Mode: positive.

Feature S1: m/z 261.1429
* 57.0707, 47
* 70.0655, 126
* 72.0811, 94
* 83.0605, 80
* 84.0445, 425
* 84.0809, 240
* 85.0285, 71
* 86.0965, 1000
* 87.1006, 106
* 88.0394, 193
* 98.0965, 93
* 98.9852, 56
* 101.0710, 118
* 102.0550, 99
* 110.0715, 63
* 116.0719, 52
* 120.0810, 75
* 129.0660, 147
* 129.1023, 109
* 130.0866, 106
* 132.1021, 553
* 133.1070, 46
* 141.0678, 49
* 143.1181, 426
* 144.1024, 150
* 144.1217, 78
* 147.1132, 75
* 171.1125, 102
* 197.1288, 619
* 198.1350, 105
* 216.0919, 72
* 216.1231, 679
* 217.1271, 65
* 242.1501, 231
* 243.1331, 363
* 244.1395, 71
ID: Best ion formula, uncertain: C11H21N2O5+. This scan alone may not settle the call. Elutes at 0.7 min.
Ranked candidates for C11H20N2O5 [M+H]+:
- Glu-Leu, CC(C)CC(NC(=O)C(N)CCC(=O)O)C(=O)O, p=0.12
- glutamylisoleucine, CCC(C)C(NC(=O)C(N)CCC(=O)O)C(=O)O, p=0.06
- not listed, p=0.82
Fragment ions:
- m/z 57.0707 C4H9+
- m/z 70.0655 C4H8N+
- m/z 72.0811 C4H10N+
- m/z 83.0605 C4H7N2+
- m/z 84.0445 C4H6NO+
- m/z 84.0809 C5H10N+
- m/z 85.0285 C4H5O2+
- m/z 86.0965 C5H12N+
- m/z 88.0394 C3H6NO2+
- m/z 98.0965 C6H12N+
- m/z 101.0710 C4H9N2O+
- m/z 102.0550 C4H8NO2+
- m/z 120.0810 C8H10N+
- m/z 129.0660 C5H9N2O2+
- m/z 129.1023 C6H13N2O+
- m/z 130.0866 C6H12NO2+
- m/z 132.1021 C6H14NO2+
- m/z 143.1181 C7H15N2O+
- m/z 144.1024 C7H14NO2+
- m/z 147.1132 C6H15N2O2+
- m/z 171.1125 C8H15N2O2+
- m/z 197.1288 C10H17N2O2+
- m/z 216.1231 C10H18NO4+
- m/z 243.1331 C11H19N2O4+

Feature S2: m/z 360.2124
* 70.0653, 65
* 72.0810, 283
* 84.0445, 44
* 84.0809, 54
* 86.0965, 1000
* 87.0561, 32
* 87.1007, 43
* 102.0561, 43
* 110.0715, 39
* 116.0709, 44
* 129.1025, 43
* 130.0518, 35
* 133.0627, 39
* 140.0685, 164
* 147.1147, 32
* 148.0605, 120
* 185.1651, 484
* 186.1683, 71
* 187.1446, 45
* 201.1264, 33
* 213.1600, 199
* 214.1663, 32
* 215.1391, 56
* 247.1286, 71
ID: Tentatively Leu-Val-Glu, CC(C)CC(N)C(=O)NC(C(=O)NC(CCC(=O)O)C(=O)O)C(C)C or a related isomer (C16H29N3O6, [M+H]+). Elutes at 0.7 min.
Ranked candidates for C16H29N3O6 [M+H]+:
- Leu-Val-Glu, CC(C)CC(N)C(=O)NC(C(=O)NC(CCC(=O)O)C(=O)O)C(C)C, p=0.08
- Val-Leu-Glu, CC(C)CC(NC(=O)C(N)C(C)C)C(=O)NC(CCC(=O)O)C(=O)O, p=0.06
- not listed, p=0.86
Fragment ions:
- m/z 70.0653 C4H8N+
- m/z 72.0810 C4H10N+
- m/z 84.0445 C4H6NO+
- m/z 84.0809 C5H10N+
- m/z 86.0965 C5H12N+
- m/z 102.0561 C4H8NO2+
- m/z 116.0709 C5H10NO2+
- m/z 129.1025 C6H13N2O+
- m/z 148.0605 C5H10NO4+
- m/z 185.1651 C10H21N2O+
- m/z 187.1446 C9H19N2O2+
- m/z 213.1600 C11H21N2O2+
- m/z 215.1391 C10H19N2O3+
- m/z 247.1286 C10H19N2O5+

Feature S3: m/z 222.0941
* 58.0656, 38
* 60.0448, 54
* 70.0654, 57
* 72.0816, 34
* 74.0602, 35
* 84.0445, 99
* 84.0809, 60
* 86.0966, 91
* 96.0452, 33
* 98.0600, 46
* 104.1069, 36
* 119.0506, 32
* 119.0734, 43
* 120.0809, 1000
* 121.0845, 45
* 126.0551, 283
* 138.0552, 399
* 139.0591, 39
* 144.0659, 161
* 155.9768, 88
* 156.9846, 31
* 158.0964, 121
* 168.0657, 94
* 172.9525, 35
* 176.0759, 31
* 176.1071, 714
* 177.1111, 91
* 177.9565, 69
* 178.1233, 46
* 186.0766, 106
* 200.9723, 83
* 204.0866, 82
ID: By mass alone: 158.0964 C11H12N+, 120.0809 C8H10N+, 84.0809 C5H10N+, 84.0445 C4H6NO+, 70.0654 C4H8N+, 60.0448 C2H6NO+. Possible markers: 120.0809 (phenylalanine immonium). Elutes at 0.7 min.

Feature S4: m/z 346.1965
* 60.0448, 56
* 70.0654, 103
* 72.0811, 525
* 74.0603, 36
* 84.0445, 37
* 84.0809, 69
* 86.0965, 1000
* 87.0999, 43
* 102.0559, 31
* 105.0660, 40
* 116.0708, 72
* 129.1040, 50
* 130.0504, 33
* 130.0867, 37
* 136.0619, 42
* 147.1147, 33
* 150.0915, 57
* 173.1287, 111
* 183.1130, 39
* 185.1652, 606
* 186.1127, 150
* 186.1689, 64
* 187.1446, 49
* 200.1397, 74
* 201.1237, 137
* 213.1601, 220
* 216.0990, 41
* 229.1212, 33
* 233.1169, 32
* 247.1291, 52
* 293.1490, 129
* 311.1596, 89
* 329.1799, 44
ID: Likely formula C15H27N3O6 ([M+H]+, ion C15H28N3O6+). Elutes at 0.6 min.
Ranked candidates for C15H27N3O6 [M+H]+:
- Val-Leu-Asp, CC(C)CC(NC(=O)C(N)C(C)C)C(=O)NC(CC(=O)O)C(=O)O, p=0.11
- Val-Ile-Asp, CCC(C)C(NC(=O)C(N)C(C)C)C(=O)NC(CC(=O)O)C(=O)O, p=0.05
- Leu-Val-Asp, CC(C)CC(N)C(=O)NC(C(=O)NC(CC(=O)O)C(=O)O)C(C)C, p=0.03
- not listed, p=0.81
Fragment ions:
- m/z 60.0448 C2H6NO+
- m/z 70.0654 C4H8N+
- m/z 72.0811 C4H10N+
- m/z 84.0809 C5H10N+
- m/z 86.0965 C5H12N+
- m/z 116.0708 C5H10NO2+
- m/z 150.0915 C9H12NO+
- m/z 173.1287 C8H17N2O2+
- m/z 185.1652 C10H21N2O+
- m/z 186.1127 C9H16NO3+
- m/z 187.1446 C9H19N2O2+
- m/z 200.1397 C9H18N3O2+
- m/z 201.1237 C9H17N2O3+
- m/z 213.1601 C11H21N2O2+
- m/z 216.0990 C8H14N3O4+
- m/z 247.1291 C10H19N2O5+
- m/z 293.1490 C15H21N2O4+
- m/z 311.1596 C15H23N2O5+

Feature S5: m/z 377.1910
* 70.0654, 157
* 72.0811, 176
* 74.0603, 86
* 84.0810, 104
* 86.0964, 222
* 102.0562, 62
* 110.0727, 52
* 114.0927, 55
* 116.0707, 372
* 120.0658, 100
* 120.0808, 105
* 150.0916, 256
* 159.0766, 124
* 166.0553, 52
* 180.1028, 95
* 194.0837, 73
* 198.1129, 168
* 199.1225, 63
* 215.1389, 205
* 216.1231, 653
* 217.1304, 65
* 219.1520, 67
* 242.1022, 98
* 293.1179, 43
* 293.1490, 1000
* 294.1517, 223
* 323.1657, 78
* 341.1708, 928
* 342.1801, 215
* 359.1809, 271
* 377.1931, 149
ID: Likely formula C16H28N2O8 ([M+H]+, ion C16H29N2O8+). Elutes at 0.8 min.
Ranked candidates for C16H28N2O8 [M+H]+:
- CC(C)C(NCC(=O)C(O)C(O)C(O)CO)C(=O)N1CCCC1C(=O)O (in silico), p=0.09
- CC(C)C(NCC1(O)OC(CO)C(O)C1O)C(=O)N1CCCC1C(=O)O (in silico), p=0.05
- not listed, p=0.86
Fragment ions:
- m/z 70.0654 C4H8N+
- m/z 72.0811 C4H10N+
- m/z 74.0603 C3H8NO+
- m/z 84.0810 C5H10N+
- m/z 86.0964 C5H12N+
- m/z 102.0562 C4H8NO2+
- m/z 116.0707 C5H10NO2+
- m/z 120.0658 C4H10NO3+
- m/z 120.0808 C8H10N+
- m/z 150.0916 C9H12NO+
- m/z 159.0766 C6H11N2O3+
- m/z 180.1028 C10H14NO2+
- m/z 198.1129 C10H16NO3+
- m/z 199.1225 C13H15N2+
- m/z 215.1389 C10H19N2O3+
- m/z 216.1231 C10H18NO4+
- m/z 242.1022 C11H16NO5+
- m/z 293.1490 C15H21N2O4+
- m/z 341.1708 C16H25N2O6+
- m/z 342.1801 C16H26N2O6+•
- m/z 359.1809 C16H27N2O7+
- m/z 377.1931 C16H29N2O8+ (precursor)

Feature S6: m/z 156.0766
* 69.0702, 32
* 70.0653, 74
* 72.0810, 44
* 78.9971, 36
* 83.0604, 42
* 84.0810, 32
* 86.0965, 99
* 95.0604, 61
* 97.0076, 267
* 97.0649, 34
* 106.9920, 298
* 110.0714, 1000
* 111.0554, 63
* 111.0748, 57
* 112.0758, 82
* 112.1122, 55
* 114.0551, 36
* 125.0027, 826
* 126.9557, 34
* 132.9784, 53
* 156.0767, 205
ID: [M+H]+ of C6H9N3O2, probably histidine, NC(Cc1c[nH]cn1)C(=O)O. Much of the strong signal is not assigned to this ion. Elutes at 0.7 min.

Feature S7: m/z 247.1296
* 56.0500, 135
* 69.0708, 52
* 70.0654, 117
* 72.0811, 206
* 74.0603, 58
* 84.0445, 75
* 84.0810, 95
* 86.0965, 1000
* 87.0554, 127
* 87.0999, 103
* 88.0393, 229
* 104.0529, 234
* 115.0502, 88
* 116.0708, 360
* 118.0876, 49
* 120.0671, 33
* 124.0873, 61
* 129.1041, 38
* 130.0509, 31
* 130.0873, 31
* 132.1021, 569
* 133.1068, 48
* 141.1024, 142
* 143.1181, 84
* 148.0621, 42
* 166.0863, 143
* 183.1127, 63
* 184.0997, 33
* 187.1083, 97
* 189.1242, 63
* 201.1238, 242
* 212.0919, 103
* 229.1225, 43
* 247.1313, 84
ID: Likely formula C10H18N2O5 ([M+H]+, ion C10H19N2O5+). Elutes at 0.8 min.
Ranked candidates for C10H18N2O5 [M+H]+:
- Asp-Ile, CCC(C)C(NC(=O)C(N)CC(=O)O)C(=O)O, p=0.30
- aspartylleucine, CC(C)CC(NC(=O)C(N)CC(=O)O)C(=O)O, p=0.18
- not listed, p=0.52
Fragment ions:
- m/z 56.0500 C3H6N+
- m/z 69.0708 C5H9+
- m/z 70.0654 C4H8N+
- m/z 72.0811 C4H10N+
- m/z 74.0603 C3H8NO+
- m/z 84.0445 C4H6NO+
- m/z 84.0810 C5H10N+
- m/z 86.0965 C5H12N+
- m/z 87.0554 C3H7N2O+
- m/z 88.0393 C3H6NO2+
- m/z 115.0502 C4H7N2O2+
- m/z 116.0708 C5H10NO2+
- m/z 132.1021 C6H14NO2+
- m/z 141.1024 C7H13N2O+
- m/z 143.1181 C7H15N2O+
- m/z 166.0863 C9H12NO2+
- m/z 183.1127 C9H15N2O2+
- m/z 187.1083 C8H15N2O3+
- m/z 189.1242 C8H17N2O3+
- m/z 201.1238 C9H17N2O3+
- m/z 212.0919 C10H14NO4+
- m/z 247.1313 C10H19N2O5+ (precursor)

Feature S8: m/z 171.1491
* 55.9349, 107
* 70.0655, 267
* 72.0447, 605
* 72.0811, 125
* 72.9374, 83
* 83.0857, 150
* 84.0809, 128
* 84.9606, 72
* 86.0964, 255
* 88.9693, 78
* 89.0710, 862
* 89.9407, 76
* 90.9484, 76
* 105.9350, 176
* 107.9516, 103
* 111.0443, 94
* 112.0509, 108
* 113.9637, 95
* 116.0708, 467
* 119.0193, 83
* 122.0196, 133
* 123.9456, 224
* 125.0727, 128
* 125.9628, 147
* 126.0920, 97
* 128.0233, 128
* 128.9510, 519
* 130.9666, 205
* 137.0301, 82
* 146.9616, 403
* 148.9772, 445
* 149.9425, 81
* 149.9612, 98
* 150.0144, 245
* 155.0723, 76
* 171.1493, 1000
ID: Likely formula C9H18N2O ([M+H]+, ion C9H19N2O+). Elutes at 0.8 min.

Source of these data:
Species: Mus musculus
Instrument: Q-Exactive
Preparation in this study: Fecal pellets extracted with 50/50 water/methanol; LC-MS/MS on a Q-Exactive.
Medium: high-fat diet
Treatment: intermittent hypoxia (IHH)
Extract: 50/50 water/methanol
Genotype: LDLR knockout
Material: feces
Dose: 4 weeks
Latitude and longitude as deposited: 32.84 N, 117.26 W
Setting: In chamber
Time: collection 9
Cage: 9
Study: Mouse Fecal Metabolites
MassIVE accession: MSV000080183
